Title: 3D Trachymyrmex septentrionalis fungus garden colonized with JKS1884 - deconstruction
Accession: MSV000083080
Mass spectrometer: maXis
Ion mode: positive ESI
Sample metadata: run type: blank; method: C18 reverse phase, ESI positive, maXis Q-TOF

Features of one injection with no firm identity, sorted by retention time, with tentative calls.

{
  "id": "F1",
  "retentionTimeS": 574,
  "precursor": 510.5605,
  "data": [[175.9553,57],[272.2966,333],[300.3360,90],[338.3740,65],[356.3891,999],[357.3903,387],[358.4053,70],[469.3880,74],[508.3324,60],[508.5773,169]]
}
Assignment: Tentative composition C34H72NO+. Estimated probability 0.81.
Peak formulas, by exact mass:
  356.3891 C23H50NO+
  272.2966 C17H38NO+

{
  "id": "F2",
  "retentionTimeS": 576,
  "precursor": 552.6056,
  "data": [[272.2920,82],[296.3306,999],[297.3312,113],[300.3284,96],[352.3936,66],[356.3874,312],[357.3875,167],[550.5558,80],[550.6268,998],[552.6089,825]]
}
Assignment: Tentative composition C37H78NO+. Estimated probability 0.72.
Peak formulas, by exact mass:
  552.6089 precursor
  356.3874 C23H50NO+
  352.3936 C24H50N+
  296.3306 C20H42N+

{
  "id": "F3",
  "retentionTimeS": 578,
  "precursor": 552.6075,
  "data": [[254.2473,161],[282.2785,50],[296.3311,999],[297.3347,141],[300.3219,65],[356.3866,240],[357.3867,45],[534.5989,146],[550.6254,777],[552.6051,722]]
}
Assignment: Tentative composition C37H78NO+.

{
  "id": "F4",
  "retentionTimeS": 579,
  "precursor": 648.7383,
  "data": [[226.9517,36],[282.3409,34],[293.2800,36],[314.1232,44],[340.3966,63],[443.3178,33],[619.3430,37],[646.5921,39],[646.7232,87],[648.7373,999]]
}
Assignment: Tentative composition C45H94N+.

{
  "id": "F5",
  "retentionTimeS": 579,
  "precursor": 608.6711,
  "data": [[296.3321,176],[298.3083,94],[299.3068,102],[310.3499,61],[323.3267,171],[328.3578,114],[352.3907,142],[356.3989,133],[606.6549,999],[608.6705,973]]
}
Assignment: Tentative composition C41H86NO+.

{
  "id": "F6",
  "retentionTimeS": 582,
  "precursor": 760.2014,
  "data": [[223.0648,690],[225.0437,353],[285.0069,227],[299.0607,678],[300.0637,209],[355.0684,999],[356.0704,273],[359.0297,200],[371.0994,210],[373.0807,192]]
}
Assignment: Reads as siloxane background ion. Estimated probability 0.95.

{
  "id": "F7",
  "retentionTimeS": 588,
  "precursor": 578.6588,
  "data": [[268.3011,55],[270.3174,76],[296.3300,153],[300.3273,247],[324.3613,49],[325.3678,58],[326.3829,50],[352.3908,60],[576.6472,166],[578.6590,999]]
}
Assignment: Tentative composition C40H84N+.

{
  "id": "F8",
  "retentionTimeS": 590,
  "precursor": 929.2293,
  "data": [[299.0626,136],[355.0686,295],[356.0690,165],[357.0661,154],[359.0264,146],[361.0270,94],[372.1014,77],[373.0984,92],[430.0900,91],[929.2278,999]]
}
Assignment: Reads as siloxane background ion. Estimated probability 0.95.
